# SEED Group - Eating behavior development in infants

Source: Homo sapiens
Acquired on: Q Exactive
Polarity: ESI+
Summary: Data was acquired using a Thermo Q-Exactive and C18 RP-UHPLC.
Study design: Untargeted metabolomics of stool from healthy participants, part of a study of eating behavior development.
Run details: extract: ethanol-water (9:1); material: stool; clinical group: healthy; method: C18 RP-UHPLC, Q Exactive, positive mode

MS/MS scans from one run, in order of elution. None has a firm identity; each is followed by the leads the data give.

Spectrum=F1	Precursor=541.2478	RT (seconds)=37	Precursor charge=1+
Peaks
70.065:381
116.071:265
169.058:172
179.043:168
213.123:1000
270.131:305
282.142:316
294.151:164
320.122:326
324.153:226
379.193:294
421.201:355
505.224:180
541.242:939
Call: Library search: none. No formula scored well. Small ions: 116.071 C5H10NO2+, 70.065 C4H8N+. Commonly read as 70.065 (proline immonium), though other structures fit.

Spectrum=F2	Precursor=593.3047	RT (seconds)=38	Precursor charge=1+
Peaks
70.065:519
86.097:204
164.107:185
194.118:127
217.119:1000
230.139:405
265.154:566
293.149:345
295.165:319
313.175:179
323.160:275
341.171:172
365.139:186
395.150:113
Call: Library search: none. No formula scored well. Small ions: 164.107 C10H14NO+, 86.097 C5H12N+, 70.065 C4H8N+. Commonly read as 86.097 (leucine or isoleucine immonium), 70.065 (proline immonium), though other structures fit.

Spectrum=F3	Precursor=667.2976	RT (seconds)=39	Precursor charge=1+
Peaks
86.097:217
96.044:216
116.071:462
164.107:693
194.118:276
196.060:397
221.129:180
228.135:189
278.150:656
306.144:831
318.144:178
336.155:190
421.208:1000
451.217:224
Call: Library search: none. No formula scored well. Small ions: 164.107 C10H14NO+, 116.071 C5H10NO2+, 96.044 C5H6NO+, 86.097 C5H12N+. Commonly read as 86.097 (leucine or isoleucine immonium), though other structures fit.

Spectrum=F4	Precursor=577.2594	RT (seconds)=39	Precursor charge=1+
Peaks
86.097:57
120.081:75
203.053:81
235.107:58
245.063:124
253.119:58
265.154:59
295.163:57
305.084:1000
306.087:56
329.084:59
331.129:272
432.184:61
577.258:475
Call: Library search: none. No formula scored well. Small ions: 120.081 C8H10N+, 86.097 C5H12N+.

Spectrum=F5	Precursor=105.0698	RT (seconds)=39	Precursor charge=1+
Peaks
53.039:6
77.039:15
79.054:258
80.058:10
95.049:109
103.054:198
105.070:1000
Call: Ion formula C8H9+; adduct and structure open.

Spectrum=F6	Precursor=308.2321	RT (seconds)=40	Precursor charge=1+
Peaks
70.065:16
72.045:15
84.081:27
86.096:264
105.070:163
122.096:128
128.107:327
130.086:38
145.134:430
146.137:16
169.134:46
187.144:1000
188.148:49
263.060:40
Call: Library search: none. Ranked ion formulas (unconfirmed): C17H30N3O2+ (score 0.55, explains 87%). Small ions: 145.134 C7H17N2O+, 128.107 C7H14NO+, 122.096 C8H12N+, 105.070 C8H9+, 86.096 C5H12N+. Commonly read as 86.096 (leucine or isoleucine immonium), though other structures fit.

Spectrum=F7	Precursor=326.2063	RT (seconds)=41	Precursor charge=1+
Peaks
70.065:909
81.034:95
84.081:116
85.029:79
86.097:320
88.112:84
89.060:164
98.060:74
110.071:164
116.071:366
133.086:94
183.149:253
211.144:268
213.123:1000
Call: Tentatively Ile-Pro-Pro, CCC(C)C(N)C(=O)N1CCCC1C(=O)N1CCCC1C(=O)O or a related isomer (C16H27N3O4, [M+H]+).
Chance of each structure for C16H27N3O4 [M+H]+: Ile-Pro-Pro, CCC(C)C(N)C(=O)N1CCCC1C(=O)N1CCCC1C(=O)O 0.54 | Leu-Pro-Pro, CC(C)CC(N)C(=O)N1CCCC1C(=O)N1CCCC1C(=O)O 0.13 | none of these 0.33

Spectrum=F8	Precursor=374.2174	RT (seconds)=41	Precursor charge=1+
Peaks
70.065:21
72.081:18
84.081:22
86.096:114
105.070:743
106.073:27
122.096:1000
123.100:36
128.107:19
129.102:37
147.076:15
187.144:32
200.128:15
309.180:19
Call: Tentative composition C18H32NO7+. The call may need more than this one scan.

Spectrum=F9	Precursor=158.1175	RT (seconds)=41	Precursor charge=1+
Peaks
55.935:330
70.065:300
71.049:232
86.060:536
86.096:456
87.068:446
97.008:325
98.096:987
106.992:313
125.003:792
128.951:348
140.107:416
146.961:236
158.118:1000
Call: C8H16NO2+; most likely C8H15NO2 as [M+H]+. No structure assigned.

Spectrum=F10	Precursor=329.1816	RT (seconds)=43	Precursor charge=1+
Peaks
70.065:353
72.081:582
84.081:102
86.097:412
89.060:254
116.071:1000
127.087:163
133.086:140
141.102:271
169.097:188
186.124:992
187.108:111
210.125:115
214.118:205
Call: Tentatively Asn-Val-Pro, CC(C)C(NC(=O)C(N)CC(N)=O)C(=O)N1CCCC1C(=O)O or a related isomer (C14H24N4O5, [M+H]+). Class: Carboxylic acids and derivatives.
Chance of each structure for C14H24N4O5 [M+H]+: Asn-Val-Pro, CC(C)C(NC(=O)C(N)CC(N)=O)C(=O)N1CCCC1C(=O)O 0.41 | none of these 0.59

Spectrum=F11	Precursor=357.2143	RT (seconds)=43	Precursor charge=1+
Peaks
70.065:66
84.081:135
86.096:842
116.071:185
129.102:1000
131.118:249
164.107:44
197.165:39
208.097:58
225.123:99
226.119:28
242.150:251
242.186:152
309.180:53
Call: Tentatively Ile-Gln-Pro, CCC(C)C(N)C(=O)NC(CCC(N)=O)C(=O)N1CCCC1C(=O)O or a related isomer (C16H28N4O5, [M+H]+). Class: Carboxylic acids and derivatives.

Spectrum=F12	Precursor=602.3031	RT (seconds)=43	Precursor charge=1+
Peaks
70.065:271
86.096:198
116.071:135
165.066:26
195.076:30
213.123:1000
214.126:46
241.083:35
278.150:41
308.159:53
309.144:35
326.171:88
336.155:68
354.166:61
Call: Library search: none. No formula scored well. Small ions: 116.071 C5H10NO2+, 86.096 C5H12N+, 70.065 C4H8N+. Commonly read as 86.096 (leucine or isoleucine immonium), 70.065 (proline immonium), though other structures fit.

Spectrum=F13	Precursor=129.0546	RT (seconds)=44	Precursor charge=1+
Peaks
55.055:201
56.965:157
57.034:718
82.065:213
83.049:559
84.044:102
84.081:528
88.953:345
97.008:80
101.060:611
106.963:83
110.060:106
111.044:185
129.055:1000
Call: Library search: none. No formula scored well. Mass differences fit H2O to 111.044, CO to 101.060, CH2O2 to 83.049, C2H2O3 to 55.055. Small ions: 111.044 C6H7O2+, 101.060 C5H9O2+, 83.049 C5H7O+, 57.034 C3H5O+, 55.055 C4H7+.

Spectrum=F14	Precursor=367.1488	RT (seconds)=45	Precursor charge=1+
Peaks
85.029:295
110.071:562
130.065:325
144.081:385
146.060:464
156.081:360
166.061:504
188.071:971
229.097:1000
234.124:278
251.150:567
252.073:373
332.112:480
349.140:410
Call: Likely 1-beta-D-Glucopyranosyl-L-tryptophan, NC(Cc1cn(C2OC(CO)C(O)C(O)C2O)c2ccccc12)C(=O)O or a close isomer (C17H22N2O7, [M+H]+).
Chance of each structure for C17H22N2O7 [M+H]+: 1-beta-D-Glucopyranosyl-L-tryptophan, NC(Cc1cn(C2OC(CO)C(O)C(O)C2O)c2ccccc12)C(=O)O 0.36 | Tryptophan 2-C-mannoside, NC(Cc1c(C2OC(CO)C(O)C(O)C2O)[nH]c2ccccc12)C(=O)O 0.05 | none of these 0.59

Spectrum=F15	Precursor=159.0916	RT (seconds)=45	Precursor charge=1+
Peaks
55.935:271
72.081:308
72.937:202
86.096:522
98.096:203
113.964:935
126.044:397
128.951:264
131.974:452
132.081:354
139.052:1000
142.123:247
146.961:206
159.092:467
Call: Ion formula C10H11N2+; adduct and structure open. A better scan would help confirm this. Much of the strong signal is not assigned to this ion.
